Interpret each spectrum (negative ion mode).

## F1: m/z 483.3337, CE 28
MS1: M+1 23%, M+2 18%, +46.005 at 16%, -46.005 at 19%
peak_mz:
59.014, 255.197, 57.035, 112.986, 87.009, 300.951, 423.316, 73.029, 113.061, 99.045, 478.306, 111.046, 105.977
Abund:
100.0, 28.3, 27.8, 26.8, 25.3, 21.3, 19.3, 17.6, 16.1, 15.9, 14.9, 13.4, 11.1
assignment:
C2H3O2-, C15H27O3-, C3H5O-, -, C3H3O3-, -, -, C3H5O2-, C6H9O2-, C5H7O2-, -, C6H7O2-, -
-> Best ion formula, uncertain: C27H47O7-. A better scan would help confirm this. (p = 0.74). Retention time: 236 s.

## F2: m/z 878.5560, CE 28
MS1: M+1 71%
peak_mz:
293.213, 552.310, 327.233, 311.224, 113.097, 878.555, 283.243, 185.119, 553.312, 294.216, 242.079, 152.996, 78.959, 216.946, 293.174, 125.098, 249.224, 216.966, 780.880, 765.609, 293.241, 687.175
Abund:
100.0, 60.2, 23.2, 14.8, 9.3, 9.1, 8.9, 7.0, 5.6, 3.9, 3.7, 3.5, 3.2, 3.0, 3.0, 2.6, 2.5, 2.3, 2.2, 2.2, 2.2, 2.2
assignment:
C18H29O3-, C29H47NO7P-, C22H31O2-, C18H31O4-, C7H13O-, C48H81NO11P- (precursor), C21H31-, C10H17O3-, -, -, -, -, -, -, -, -, -, -, -, -, -, -
-> Best ion formula, uncertain: C48H81NO11P-. (p = 0.51). Retention time: 237 s.

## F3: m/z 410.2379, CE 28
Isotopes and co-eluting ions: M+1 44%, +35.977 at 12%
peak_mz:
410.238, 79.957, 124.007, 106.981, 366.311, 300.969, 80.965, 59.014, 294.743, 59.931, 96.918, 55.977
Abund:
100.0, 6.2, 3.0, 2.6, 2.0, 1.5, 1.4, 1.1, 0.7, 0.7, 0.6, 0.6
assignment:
C22H36NO4S- (precursor), -, C2H6NO3S-, C2H3O3S-, -, -, HO3S-, C2H3O2-, -, -, -, -
-> A weak lead: FA 20:4 amide of taurine, C22H37NO4S, [M-H]-. (p = 0.62). Retention time: 237 s.

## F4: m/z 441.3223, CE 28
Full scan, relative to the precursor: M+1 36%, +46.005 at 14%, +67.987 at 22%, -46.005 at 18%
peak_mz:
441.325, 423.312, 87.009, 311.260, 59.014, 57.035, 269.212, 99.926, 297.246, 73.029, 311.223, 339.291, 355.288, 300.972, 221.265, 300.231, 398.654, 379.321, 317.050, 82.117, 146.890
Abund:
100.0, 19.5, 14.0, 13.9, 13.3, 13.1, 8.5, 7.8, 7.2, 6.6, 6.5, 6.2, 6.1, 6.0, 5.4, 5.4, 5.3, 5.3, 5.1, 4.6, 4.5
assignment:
C25H45O6- (precursor), C25H43O5- loss of H2O, C3H3O3-, C19H35O3- loss of C6H10O3, C2H3O2-, C3H5O-, C16H29O3- loss of C9H16O3, -, -, C3H5O2-, C18H31O4- loss of C7H14O2, C21H39O3- loss of C4H6O3, -, -, -, -, -, C24H43O3- loss of CH2O3, -, -, -
-> Best ion formula, uncertain: C25H45O6-. (p = 0.75). Retention time: 237 s.

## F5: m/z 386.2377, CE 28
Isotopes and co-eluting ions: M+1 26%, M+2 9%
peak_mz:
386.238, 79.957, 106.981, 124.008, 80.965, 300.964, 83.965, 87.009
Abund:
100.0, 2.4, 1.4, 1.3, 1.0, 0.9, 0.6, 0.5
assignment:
C20H36NO4S- (precursor), -, C2H3O3S-, C2H6NO3S-, HO3S-, -, -, C3H3O3-
-> A weak lead: FA 18:2 amide of taurine, C20H37NO4S, [M-H]-. (p = 0.59). Retention time: 239 s.

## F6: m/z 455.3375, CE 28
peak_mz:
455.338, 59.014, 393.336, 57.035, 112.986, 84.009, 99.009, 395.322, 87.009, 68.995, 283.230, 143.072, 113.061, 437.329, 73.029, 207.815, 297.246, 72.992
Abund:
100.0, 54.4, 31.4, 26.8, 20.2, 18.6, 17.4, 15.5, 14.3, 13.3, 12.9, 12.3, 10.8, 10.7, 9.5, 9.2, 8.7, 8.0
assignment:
C26H47O6- (precursor), C2H3O2-, C25H45O3- loss of CH2O3, C3H5O-, -, -, C4H3O3-, -, C3H3O3-, -, -, C7H11O3-, C6H9O2-, C26H45O5- loss of H2O, C3H5O2-, -, -, -
-> C26H47O6-; most likely C26H48O6 as [M-H]-. No structure assigned. (p = 0.73) The spectrum may be mixed. Retention time: 239 s.

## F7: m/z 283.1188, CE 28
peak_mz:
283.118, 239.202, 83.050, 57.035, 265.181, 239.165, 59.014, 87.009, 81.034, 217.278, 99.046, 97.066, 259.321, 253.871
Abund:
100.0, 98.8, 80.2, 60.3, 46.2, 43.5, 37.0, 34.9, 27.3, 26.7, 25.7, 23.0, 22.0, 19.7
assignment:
C14H19O6- (precursor), -, C5H7O-, C3H5O-, -, -, C2H3O2-, C3H3O3- loss of C11H16O3, C5H5O-, -, C5H7O2- loss of C9H12O4, C6H9O- loss of C8H10O5, -, -
-> Best ion formula, uncertain: C14H19O6-. The call may need more than this one scan. (p = 0.83) The spectrum may be mixed. Retention time: 240 s.

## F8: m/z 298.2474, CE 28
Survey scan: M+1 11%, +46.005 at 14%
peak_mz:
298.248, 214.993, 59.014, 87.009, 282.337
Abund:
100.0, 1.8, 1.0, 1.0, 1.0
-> Ion formula C18H33O3-; adduct and structure open. What was isolated is the M+1 isotope of that ion. Retention time: 241 s.

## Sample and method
Species: Mus musculus
MS platform: Thermo Q Exactive HF hybrid Orbitrap
Preparation in this study: Liver homogenised in PBS, SPLASH internal standards, Bligh-Dyer extraction, resuspended in methanol:chloroform 9:1; Vanquish UHPLC with Q Exactive HF, data-dependent acquisition, positive and negative ESI.
Sample: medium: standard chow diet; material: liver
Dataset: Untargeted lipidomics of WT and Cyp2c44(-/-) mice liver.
